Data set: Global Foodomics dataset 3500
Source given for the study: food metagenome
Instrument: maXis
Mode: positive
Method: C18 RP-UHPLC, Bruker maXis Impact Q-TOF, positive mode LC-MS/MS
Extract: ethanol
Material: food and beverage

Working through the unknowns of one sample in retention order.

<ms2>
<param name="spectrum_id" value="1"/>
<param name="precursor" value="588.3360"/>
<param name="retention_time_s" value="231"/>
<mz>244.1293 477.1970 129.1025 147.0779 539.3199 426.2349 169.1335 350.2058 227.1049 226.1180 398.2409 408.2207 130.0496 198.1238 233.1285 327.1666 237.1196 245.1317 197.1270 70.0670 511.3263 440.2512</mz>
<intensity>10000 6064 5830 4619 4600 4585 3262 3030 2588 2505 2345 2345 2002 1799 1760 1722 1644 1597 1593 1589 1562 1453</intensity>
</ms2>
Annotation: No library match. No confident formula. Low-mass fragments fit 130.0496 C5H8NO3+.

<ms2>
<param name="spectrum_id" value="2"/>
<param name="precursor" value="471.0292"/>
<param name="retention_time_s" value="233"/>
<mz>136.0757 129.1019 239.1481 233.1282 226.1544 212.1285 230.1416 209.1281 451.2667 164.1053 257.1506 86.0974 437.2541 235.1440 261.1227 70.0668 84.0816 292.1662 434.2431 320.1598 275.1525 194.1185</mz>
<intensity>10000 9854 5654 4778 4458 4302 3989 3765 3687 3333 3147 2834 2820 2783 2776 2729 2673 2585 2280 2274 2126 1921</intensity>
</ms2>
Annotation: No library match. No confident formula. Low-mass fragments fit 86.0974 C5H12N+, 84.0816 C5H10N+. Commonly read as 86.0974 (leucine or isoleucine immonium), 84.0816 (lysine or pipecolate immonium), though other structures fit.

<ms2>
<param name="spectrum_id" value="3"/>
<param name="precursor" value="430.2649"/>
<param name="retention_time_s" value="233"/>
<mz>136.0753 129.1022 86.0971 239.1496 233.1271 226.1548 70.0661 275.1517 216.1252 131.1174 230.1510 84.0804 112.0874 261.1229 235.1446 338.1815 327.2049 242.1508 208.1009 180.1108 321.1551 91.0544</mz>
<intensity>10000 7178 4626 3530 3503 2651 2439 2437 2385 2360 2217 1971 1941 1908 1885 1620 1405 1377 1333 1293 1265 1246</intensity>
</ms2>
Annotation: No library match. No confident formula. Low-mass fragments fit 91.0544 C7H7+, 86.0971 C5H12N+, 84.0804 C5H10N+, 70.0661 C4H8N+. Commonly read as 86.0971 (leucine or isoleucine immonium), 84.0804 (lysine or pipecolate immonium), 70.0661 (proline immonium), though other structures fit.

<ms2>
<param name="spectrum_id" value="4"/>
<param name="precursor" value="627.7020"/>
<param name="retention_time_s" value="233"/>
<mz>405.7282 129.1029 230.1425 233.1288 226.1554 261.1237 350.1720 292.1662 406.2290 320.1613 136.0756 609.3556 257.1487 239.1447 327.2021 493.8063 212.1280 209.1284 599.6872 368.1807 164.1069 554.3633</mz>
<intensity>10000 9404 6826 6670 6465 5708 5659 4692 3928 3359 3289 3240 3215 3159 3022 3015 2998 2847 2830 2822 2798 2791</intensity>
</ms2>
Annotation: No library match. No confident formula. Low-mass fragments fit 129.1029 C6H13N2O+.

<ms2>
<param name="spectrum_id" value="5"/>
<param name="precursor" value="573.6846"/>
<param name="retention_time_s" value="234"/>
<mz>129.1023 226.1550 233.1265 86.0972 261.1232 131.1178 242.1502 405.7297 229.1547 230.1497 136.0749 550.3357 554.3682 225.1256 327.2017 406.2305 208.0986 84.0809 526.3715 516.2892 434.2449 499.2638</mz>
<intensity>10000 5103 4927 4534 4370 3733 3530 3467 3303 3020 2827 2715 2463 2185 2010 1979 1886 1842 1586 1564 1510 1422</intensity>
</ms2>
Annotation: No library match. No confident formula. Low-mass fragments fit 86.0972 C5H12N+, 84.0809 C5H10N+. Commonly read as 86.0972 (leucine or isoleucine immonium), 84.0809 (lysine or pipecolate immonium), though other structures fit.

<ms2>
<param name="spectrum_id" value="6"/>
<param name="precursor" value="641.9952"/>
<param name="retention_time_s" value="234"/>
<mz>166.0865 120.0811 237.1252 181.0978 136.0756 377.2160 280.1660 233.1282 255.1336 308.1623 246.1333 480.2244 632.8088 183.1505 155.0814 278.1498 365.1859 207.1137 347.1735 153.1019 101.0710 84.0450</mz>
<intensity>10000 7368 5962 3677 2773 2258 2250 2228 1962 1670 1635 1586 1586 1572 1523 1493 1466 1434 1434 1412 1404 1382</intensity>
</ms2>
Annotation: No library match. No confident formula. Low-mass fragments fit 120.0811 C8H10N+, 101.0710 C4H9N2O+, 84.0450 C4H6NO+. Commonly read as 120.0811 (phenylalanine immonium), though other structures fit.

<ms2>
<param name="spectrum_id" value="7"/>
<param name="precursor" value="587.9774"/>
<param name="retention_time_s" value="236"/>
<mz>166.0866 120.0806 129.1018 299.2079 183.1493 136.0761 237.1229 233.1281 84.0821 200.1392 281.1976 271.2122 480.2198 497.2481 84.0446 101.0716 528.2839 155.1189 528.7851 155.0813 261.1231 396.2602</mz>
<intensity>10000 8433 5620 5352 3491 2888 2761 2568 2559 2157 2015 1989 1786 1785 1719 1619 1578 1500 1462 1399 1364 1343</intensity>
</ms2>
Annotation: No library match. No confident formula. Low-mass fragments fit 155.1189 C8H15N2O+, 136.0761 C8H10NO+, 120.0806 C8H10N+, 101.0716 C4H9N2O+, 84.0446 C4H6NO+. Commonly read as 136.0761 (tyrosine immonium), 120.0806 (phenylalanine immonium), 84.0446 (glutamate or glutamine fragment), though other structures fit.

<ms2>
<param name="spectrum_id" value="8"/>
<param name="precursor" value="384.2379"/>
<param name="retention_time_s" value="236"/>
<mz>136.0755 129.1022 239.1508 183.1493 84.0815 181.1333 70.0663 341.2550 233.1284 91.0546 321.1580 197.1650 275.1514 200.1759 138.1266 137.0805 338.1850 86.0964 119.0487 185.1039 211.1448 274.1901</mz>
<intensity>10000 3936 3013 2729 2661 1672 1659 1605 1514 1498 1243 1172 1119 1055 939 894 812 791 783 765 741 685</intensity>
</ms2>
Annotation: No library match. No confident formula. Low-mass fragments fit 91.0546 C7H7+, 86.0964 C5H12N+, 84.0815 C5H10N+. Commonly read as 84.0815 (lysine or pipecolate immonium), though other structures fit.

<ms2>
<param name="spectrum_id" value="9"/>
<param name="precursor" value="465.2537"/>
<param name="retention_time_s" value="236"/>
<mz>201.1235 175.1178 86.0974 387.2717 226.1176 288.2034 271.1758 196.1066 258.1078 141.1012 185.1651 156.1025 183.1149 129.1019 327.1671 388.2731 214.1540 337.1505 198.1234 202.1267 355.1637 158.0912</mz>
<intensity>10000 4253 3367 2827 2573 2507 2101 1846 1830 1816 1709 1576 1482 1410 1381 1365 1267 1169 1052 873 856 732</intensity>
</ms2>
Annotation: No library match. No confident formula. Low-mass fragments fit 156.1025 C8H14NO2+, 86.0974 C5H12N+. Commonly read as 86.0974 (leucine or isoleucine immonium), though other structures fit.

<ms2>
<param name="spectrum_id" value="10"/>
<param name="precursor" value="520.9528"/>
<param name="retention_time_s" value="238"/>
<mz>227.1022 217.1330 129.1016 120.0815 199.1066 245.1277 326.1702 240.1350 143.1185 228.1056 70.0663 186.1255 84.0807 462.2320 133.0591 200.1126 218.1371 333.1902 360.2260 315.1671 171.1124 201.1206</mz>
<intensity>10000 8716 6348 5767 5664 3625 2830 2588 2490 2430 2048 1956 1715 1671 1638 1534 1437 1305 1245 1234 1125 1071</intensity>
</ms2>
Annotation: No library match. No confident formula. Low-mass fragments fit 143.1185 C7H15N2O+, 120.0815 C8H10N+, 84.0807 C5H10N+. Commonly read as 120.0815 (phenylalanine immonium), 84.0807 (lysine or pipecolate immonium), though other structures fit.

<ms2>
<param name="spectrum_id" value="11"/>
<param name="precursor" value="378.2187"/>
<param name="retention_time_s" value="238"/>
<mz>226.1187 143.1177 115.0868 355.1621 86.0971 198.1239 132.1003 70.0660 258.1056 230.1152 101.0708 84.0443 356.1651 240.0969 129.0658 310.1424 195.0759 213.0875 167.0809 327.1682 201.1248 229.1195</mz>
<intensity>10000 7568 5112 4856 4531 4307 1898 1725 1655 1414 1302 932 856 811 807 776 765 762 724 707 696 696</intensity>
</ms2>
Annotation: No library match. No confident formula. Low-mass fragments fit 129.0658 C5H9N2O2+, 115.0868 C5H11N2O+, 101.0708 C4H9N2O+, 86.0971 C5H12N+, 84.0443 C4H6NO+, 70.0660 C4H8N+. Commonly read as 86.0971 (leucine or isoleucine immonium), 70.0660 (proline immonium), though other structures fit.

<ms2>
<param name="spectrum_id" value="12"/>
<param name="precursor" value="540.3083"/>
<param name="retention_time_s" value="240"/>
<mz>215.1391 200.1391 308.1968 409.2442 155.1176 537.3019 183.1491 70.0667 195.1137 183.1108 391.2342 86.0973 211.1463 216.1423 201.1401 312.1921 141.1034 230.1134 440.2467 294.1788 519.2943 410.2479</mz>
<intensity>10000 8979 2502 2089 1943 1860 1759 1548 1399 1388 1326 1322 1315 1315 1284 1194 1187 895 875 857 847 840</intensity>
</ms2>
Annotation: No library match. No confident formula. Low-mass fragments fit 86.0973 C5H12N+.

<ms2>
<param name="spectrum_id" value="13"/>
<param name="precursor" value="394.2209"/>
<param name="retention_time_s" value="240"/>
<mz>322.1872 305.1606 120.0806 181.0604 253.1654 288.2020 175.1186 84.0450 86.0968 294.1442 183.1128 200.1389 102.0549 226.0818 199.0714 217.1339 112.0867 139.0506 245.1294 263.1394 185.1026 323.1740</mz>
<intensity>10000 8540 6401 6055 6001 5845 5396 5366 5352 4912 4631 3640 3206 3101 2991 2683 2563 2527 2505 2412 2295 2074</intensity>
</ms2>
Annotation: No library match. No confident formula. Low-mass fragments fit 120.0806 C8H10N+, 112.0867 C5H10N3+, 102.0549 C4H8NO2+, 86.0968 C5H12N+, 84.0450 C4H6NO+. Commonly read as 120.0806 (phenylalanine immonium), 86.0968 (leucine or isoleucine immonium), 84.0450 (glutamate or glutamine fragment), though other structures fit.

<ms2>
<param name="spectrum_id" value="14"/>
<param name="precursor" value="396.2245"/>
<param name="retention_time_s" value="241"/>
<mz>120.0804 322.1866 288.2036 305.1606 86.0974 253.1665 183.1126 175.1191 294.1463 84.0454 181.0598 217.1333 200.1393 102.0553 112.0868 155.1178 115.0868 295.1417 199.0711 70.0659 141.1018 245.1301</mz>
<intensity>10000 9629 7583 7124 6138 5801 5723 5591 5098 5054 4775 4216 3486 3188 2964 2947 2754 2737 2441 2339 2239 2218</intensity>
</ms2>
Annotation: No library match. Formula candidates: C18H30N5O5+ (100% of fragment height). Neutral losses: C3H9NO2 to 305.1606. Low-mass fragments fit 120.0804 C8H10N+, 115.0868 C5H11N2O+, 112.0868 C5H10N3+, 102.0553 C4H8NO2+, 86.0974 C5H12N+, 84.0454 C4H6NO+, 70.0659 C4H8N+. Commonly read as 120.0804 (phenylalanine immonium), 86.0974 (leucine or isoleucine immonium), 84.0454 (glutamate or glutamine fragment), though other structures fit.

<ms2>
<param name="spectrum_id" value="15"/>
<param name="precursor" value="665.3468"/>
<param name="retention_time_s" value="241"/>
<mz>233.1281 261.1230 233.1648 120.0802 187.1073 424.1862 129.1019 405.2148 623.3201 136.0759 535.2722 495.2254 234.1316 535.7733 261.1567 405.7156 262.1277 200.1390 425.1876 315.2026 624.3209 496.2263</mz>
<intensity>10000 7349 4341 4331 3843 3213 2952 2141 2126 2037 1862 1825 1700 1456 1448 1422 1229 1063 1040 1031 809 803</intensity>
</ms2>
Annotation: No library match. No confident formula. Low-mass fragments fit 120.0802 C8H10N+. Commonly read as 120.0802 (phenylalanine immonium), though other structures fit.

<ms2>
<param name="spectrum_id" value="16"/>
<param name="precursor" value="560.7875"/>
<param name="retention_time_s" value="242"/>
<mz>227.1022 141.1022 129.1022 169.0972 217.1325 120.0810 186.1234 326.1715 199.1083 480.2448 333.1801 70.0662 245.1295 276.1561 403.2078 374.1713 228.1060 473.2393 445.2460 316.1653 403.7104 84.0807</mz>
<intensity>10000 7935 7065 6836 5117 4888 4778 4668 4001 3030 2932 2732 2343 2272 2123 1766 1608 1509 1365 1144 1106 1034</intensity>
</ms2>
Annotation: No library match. No confident formula. Low-mass fragments fit 120.0810 C8H10N+, 84.0807 C5H10N+. Commonly read as 120.0810 (phenylalanine immonium), though other structures fit.

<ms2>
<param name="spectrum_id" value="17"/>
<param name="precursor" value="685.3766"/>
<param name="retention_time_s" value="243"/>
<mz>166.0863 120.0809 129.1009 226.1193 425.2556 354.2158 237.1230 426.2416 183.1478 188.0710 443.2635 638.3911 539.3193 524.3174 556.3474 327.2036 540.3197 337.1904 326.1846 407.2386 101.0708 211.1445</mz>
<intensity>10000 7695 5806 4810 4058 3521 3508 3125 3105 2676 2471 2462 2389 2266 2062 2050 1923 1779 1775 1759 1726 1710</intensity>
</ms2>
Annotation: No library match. No confident formula. Neutral losses: C6H10O4 to 539.3193. Low-mass fragments fit 120.0809 C8H10N+, 101.0708 C4H9N2O+. Commonly read as 120.0809 (phenylalanine immonium), though other structures fit.

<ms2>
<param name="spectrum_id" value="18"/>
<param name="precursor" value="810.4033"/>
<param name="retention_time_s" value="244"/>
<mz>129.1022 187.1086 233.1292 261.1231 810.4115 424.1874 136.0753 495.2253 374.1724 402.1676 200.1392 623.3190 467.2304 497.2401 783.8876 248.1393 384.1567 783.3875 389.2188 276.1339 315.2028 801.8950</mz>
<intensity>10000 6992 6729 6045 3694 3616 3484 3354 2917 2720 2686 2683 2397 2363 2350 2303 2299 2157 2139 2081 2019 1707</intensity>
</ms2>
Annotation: Ion formula probably C40H56N7O11+.
Peak assignments: 129.1022: C6H13N2O+; 136.0753: C8H10NO+; 187.1086: C8H15N2O3+; 200.1392: C9H18N3O2+; 233.1292: C13H17N2O2+; 248.1393: C13H18N3O2+; 261.1231: C14H17N2O3+; 276.1339: C14H18N3O3+; 315.2028: C14H27N4O4+; 810.4115: C40H56N7O11+ (precursor)

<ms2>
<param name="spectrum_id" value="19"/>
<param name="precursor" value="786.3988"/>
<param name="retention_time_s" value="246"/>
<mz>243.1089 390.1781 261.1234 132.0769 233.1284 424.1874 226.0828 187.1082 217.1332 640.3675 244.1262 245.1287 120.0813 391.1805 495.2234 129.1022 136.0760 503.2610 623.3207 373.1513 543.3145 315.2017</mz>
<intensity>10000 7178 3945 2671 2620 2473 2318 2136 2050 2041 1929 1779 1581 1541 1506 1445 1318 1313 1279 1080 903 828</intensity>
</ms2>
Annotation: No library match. No confident formula. Low-mass fragments fit 136.0760 C8H10NO+, 120.0813 C8H10N+. Commonly read as 120.0813 (phenylalanine immonium), though other structures fit.

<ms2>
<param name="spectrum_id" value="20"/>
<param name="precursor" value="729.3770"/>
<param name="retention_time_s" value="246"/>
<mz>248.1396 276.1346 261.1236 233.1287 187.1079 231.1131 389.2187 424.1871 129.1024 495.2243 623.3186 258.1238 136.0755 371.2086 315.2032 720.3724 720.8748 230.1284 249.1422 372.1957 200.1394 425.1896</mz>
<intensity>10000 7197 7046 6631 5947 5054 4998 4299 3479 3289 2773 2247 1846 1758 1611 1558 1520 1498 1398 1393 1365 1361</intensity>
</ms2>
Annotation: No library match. No confident formula.

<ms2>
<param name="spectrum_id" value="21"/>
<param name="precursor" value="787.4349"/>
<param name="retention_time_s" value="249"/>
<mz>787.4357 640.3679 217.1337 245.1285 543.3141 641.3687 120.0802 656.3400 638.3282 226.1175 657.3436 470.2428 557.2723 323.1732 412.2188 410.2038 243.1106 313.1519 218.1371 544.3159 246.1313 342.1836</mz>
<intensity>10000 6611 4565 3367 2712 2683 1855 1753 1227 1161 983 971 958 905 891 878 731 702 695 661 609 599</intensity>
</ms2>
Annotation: [M+H]+ of C38H58N8O10; a weak lead is CC(C)CC(NC(=O)C(NC(=O)C(CO)NC(=O)C(CCC(N)=O)NC(=O)C1CCCN1C(=O)C1CCCN1C(=O)C(N)Cc1ccccc1)C(C)C)C(=O)O or something close to it. Class: Polypeptides.
Peak assignments: 120.0802: C8H10N+; 217.1337: C13H17N2O+; 243.1106: C10H11N8+; 245.1285: C14H17N2O2+; 470.2428: C24H32N5O5+; 638.3282: C32H44N7O7+; 657.3436: C36H45N6O6+; 787.4357: C38H59N8O10+ (precursor)
Chance of each structure for C38H58N8O10 [M+H]+: CC(C)CC(NC(=O)C(NC(=O)C(CO)NC(=O)C(CCC(N)=O)NC(=O)C1CCCN1C(=O)C1CCCN1C(=O)C(N)Cc1ccccc1)C(C)C)C(=O)O 56%; something else 44%

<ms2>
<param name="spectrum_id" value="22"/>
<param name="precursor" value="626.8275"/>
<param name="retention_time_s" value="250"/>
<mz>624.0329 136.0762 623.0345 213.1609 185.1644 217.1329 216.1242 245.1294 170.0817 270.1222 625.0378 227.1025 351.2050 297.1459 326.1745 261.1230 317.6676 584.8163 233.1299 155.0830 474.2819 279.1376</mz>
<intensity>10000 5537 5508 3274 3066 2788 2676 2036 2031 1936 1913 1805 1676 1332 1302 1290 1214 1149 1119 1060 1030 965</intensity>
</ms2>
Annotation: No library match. No confident formula. Neutral losses: C2H2O to 584.8163. Low-mass fragments fit 170.0817 C8H12NO3+, 136.0762 C8H10NO+. Commonly read as 136.0762 (tyrosine immonium), though other structures fit.
